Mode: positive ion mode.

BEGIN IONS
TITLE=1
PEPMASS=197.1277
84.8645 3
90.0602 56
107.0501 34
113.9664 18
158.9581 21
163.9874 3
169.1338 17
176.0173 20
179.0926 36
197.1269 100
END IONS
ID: Neutral losses: CO to 169.1338. Small ions: 107.0501 C7H7O+. No confident formula. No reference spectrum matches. Eluted at 2.2 min.

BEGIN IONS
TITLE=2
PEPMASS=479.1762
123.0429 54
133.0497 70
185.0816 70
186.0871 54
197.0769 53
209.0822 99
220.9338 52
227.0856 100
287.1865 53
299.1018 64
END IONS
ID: Tentatively Kelampayoside A, COc1cc(OC2OC(COC3OCC(O)(CO)C3O)C(O)C(O)C2O)cc(OC)c1OC or a related isomer (C20H30O13, [M+H]+). Much of the strong signal is not assigned to this ion. Eluted at 2.2 min.

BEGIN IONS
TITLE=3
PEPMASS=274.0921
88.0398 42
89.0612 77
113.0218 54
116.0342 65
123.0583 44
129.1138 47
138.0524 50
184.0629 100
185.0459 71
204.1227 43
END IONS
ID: Small ions: 116.0342 C4H6NO3+, 88.0398 C3H6NO2+. No confident formula. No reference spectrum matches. Eluted at 2.3 min.

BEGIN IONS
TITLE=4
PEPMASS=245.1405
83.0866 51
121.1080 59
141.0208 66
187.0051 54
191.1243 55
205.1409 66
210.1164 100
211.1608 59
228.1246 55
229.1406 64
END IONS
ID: Neutral losses: C6H10O5 to 83.0866. Small ions: 83.0866 C6H11+. No confident formula. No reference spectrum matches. Eluted at 3.3 min.

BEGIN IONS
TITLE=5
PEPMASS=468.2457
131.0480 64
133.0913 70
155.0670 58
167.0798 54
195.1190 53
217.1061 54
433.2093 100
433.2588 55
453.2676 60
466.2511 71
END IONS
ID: The ion is C20H38NO11+. A better scan would help confirm this. Much of the strong signal is not assigned to this ion. Eluted at 3.6 min.

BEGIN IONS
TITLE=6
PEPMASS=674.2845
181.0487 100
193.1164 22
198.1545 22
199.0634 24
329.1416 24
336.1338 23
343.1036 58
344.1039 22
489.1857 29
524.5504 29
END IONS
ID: Ion formula probably C34H44NO13+. A better scan would help confirm this. Confidence 0.80. Eluted at 3.8 min.
Peak formulas, by exact mass: 343.1036 C15H19O9+; 329.1416 C12H25O10+; 181.0487 C9H9O4+

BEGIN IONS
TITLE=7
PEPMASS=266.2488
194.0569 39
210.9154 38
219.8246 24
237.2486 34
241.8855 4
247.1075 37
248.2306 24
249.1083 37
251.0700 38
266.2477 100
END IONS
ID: Ion formula probably C17H32NO+. May be an in-source fragment. Much of the strong signal is not assigned to this ion. Eluted at 4.7 min.

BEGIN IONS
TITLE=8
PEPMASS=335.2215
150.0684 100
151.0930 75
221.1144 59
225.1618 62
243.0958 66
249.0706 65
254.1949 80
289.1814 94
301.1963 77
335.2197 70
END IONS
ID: Ion formula probably C18H32NaO4+. Another ion of the same compound would help confirm this. Much of the strong signal is not assigned to this ion. Eluted at 5.5 min.

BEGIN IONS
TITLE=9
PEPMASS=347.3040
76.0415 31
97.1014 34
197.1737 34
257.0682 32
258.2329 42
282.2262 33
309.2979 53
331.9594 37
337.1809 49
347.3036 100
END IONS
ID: Small ions: 97.1014 C7H13+. No confident formula. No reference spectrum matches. Eluted at 5.5 min.

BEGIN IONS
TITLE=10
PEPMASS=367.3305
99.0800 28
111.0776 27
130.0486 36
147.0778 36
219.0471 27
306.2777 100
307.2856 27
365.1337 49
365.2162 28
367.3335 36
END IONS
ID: No confident formula. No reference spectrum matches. Eluted at 5.7 min.

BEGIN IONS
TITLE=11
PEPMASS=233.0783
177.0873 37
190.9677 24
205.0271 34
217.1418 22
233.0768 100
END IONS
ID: Ion formula probably C11H14NaO4+. Eluted at 5.9 min.

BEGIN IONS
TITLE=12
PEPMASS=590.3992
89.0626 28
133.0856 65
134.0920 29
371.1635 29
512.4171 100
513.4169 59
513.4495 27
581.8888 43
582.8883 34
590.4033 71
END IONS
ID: No confident formula. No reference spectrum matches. Eluted at 6.5 min.

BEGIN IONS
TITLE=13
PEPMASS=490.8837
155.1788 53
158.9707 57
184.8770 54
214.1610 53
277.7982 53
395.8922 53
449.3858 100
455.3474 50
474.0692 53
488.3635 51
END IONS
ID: Small ions: 155.1788 C11H23+. No confident formula. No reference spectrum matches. Eluted at 8.4 min.

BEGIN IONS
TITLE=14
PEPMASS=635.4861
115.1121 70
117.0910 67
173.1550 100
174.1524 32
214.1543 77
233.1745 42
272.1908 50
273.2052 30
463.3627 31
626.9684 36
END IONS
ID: Small ions: 173.1550 C10H21O2+. No confident formula. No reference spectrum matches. Eluted at 9.3 min.

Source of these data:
Source: Homo sapiens
Mass spectrometer: maXis
Clinical group: healthy
Method: C18 positive ESI, maXis Q-TOF
Time: week 9
Material: skin swab, Foot
Treatment: personal products resumed
Study: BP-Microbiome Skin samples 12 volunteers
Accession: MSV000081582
